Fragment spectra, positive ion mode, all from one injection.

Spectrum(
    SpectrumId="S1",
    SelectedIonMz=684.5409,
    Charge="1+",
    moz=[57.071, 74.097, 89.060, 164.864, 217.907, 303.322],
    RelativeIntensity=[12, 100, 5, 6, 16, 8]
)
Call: Ion formula probably C36H76NO10+. The selected precursor is its M+2 isotope peak. (p = 0.57). RT = 11.4 min

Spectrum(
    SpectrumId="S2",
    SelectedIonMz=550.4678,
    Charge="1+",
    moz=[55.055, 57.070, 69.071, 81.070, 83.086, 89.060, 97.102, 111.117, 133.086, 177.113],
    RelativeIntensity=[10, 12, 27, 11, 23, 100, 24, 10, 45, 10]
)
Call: [M+NH4]+ of C30H60O7; a weak lead is CCCCCCCCC=CCCCCCCCCOCCOCCOCCOCCOCCOCCO or something close to it. Class: Organooxygen compounds. (p = 0.63). RT = 11.4 min.
Annotated peaks: m/z 55.055 C4H7+ | m/z 57.070 C4H9+ | m/z 69.071 C5H9+ | m/z 81.070 C6H9+ | m/z 83.086 C6H11+ | m/z 97.102 C7H13+ | m/z 111.117 C8H15+
Candidates for C30H60O7 [M+NH4]+, with the chance of each: CCCCCCCCC=CCCCCCCCCOCCOCCOCCOCCOCCOCCO 63% | none of these 37%

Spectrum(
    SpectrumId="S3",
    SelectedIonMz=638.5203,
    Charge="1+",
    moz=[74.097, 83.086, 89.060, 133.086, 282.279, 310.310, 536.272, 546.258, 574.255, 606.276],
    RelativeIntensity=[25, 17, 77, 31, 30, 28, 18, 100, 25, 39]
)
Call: Ion formula probably C34H72NO9+. RT = 11.4 min

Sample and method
Source given for the study: environmental samples
Acquired on: Q Exactive HF
Preparation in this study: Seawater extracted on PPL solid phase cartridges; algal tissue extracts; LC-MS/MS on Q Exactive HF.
This injection: material: algal tissue extract; setting: kelp forest site 1
Project: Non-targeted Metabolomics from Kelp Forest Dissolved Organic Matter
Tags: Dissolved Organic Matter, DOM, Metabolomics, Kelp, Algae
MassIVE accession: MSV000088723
